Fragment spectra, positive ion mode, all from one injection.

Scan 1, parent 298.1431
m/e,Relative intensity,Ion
105.069,232,C8H9+
120.054,72,
120.080,999,C8H10N+
133.066,114,
143.078,81,
165.154,69,
165.978,75,
166.085,897,C9H12NO2+
167.093,283,C9H13NO2+•
169.066,69,
173.071,72,
196.039,69,
250.257,72,
259.154,87,
Annotation: [M+H]+ of C18H19NO3; a weak lead is 3-phenyl-2-(3-phenylpropanoylamino)propanoic acid, O=C(CCc1ccccc1)NC(Cc1ccccc1)C(=O)O or something close to it. This scan alone may not settle the call. (p = 0.55). Retention 198 s.
Candidates for C18H19NO3 [M+H]+, with the chance of each: 3-phenyl-2-(3-phenylpropanoylamino)propanoic acid, O=C(CCc1ccccc1)NC(Cc1ccccc1)C(=O)O 0.30 | something else 0.70

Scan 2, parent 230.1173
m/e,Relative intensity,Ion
115.054,24,C9H7+
128.063,29,
129.069,38,C10H9+
156.075,21,
170.063,22,
184.073,95,
184.110,40,
185.120,29,
187.034,24,
202.122,35,C13H16NO+ (CO lost)
202.894,20,
212.107,499,C14H14NO+ (H2O lost)
213.110,86,
230.117,999,precursor
Annotation: Composition C14H16NO2+; not identified further. This scan alone may not settle the call. (p = 0.91). Retention 198 s.

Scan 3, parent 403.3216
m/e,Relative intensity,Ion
129.089,74,
145.098,81,
149.132,58,C11H17+
159.117,63,C12H15+
253.190,99,
255.208,69,C19H27+
257.192,107,
323.273,81,C24H35+ (C2H8O3 lost)
349.291,113,
367.303,140,
368.305,87,
385.310,999,C26H41O2+ (H2O lost)
386.315,248,
403.321,397,precursor
Annotation: [M+H-2H2O]+ of C26H46O5; a weak lead is CC(CCC(O)CCO)C1CCC2C3C(O)CC4CC(O)CCC4(C)C3CC(O)C12C or something close to it. Likely class: Steroids and steroid derivatives. (p = 0.63). Retention 205 s.

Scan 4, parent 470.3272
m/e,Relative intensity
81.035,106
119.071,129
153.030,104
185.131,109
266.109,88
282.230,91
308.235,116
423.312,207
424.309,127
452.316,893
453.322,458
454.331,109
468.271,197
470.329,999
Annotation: Losses from the precursor: H2O to 452.316. Retention 205 s.

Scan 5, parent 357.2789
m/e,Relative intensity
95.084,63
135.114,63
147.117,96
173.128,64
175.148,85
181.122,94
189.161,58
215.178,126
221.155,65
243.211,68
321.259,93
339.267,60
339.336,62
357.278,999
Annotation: Composition C24H37O2+; not identified further. Retention 207 s.

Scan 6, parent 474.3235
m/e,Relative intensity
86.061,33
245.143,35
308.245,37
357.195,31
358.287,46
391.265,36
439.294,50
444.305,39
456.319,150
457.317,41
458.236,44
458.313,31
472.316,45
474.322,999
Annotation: Unknown. Retention 209 s.

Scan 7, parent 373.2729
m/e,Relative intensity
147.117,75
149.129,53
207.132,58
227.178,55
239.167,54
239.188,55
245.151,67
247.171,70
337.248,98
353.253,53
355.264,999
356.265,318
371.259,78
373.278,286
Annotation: Likely formula C24H36O3 ([M+H]+, ion C24H37O3+). Retention 209 s.

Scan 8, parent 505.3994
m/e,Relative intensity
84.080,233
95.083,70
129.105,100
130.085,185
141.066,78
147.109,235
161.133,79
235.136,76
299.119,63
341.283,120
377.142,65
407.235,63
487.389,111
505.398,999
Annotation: Ion formula probably C30H53N2O4+. Retention 209 s.

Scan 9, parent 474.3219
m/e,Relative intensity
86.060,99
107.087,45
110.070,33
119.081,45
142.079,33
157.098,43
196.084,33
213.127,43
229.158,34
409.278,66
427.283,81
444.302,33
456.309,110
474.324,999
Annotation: Losses from the precursor: H2O to 456.309. Fragments with one fitting formula: 110.070 C5H8N3+, 86.060 C4H8NO+. Retention 214 s.

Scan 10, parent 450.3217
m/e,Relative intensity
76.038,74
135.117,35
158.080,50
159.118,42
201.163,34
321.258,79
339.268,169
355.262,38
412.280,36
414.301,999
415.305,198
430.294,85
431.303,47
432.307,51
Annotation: Composition C26H44NO5+; not identified further. Retention 219 s.

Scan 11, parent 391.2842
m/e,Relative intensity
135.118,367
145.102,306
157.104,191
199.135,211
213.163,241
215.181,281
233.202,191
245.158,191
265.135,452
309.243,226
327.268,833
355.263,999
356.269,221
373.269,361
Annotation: Composition C24H39O4+; not identified further. Retention 219 s.

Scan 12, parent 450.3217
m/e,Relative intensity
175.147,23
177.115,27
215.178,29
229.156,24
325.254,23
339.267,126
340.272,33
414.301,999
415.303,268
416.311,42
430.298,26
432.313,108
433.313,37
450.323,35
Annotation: Composition C26H44NO5+; not identified further. This scan alone may not settle the call. Retention 220 s.

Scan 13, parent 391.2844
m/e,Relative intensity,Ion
161.131,69,C12H17+
215.179,111,C16H23+
309.258,223,C23H33+ (CH6O4 lost)
310.261,68,
319.242,89,C24H31+ (H8O4 lost)
327.268,604,C23H35O+ (CH2O2 + H2O lost)
328.271,130,
337.252,330,C24H33O+ (3 H2O lost)
338.256,84,
355.263,999,C24H35O2+ (2 H2O lost)
356.268,250,
373.274,959,C24H37O3+ (H2O lost)
374.278,206,
391.285,117,precursor
Annotation: Tentatively 12-Ketolithocholic acid, CC(CCC(=O)O)C1CCC2C3CCC4CC(O)CCC4(C)C3CC(=O)C12C (C24H38O4, [M+H]+). Likely class: Steroids and steroid derivatives. (p = 0.59). Retention 223 s.
Candidates for C24H38O4 [M+H]+, with the chance of each: 12-Ketolithocholic acid, CC(CCC(=O)O)C1CCC2C3CCC4CC(O)CCC4(C)C3CC(=O)C12C 0.59 | CC(CCC(=O)O)C1CCC2C3CCC4CCCCC4(C)C3C(=O)C(O)C12C 0.07 | 3beta-Hydroxy-11-oxo-5beta-cholan-24-oic Acid, CC(CCC(=O)O)C1CCC2C3CCC4CC(O)CCC4(C)C3C(=O)CC12C 0.04 | 3a,7k-chenodeoxy-cholic-acid, CC(CCC(=O)O)C1CCC2C3C(=O)CC4CC(O)CCC4(C)C3CCC12C 0.04 | 7beta-Hydroxy-12-oxo-5beta-cholan-24-oic Acid, CC(CCC(=O)O)C1CCC2C3C(O)CC4CCCCC4(C)C3CC(=O)C12C 0.04 | something else 0.22

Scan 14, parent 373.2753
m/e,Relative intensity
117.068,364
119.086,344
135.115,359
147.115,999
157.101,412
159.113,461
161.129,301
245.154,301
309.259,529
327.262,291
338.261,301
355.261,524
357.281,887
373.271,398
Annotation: Composition C24H37O3+; not identified further. This scan alone may not settle the call. Some main peaks are unassigned, so the spectrum may be mixed. Retention 224 s.

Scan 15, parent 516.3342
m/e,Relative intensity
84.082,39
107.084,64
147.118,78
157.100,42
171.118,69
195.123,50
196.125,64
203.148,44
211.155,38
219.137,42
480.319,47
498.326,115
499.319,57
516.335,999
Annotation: Fragments with one fitting formula: 157.100 C12H13+, 107.084 C8H11+. Retention 227 s.

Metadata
Organism: Homo sapiens
Instrument: maXis
Method: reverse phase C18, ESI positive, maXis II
Material: feces
Clinical group: healthy
Extract: methanol-water (1:1)
Study: twin study
Keywords: fecal, NAFLD, twins
Repository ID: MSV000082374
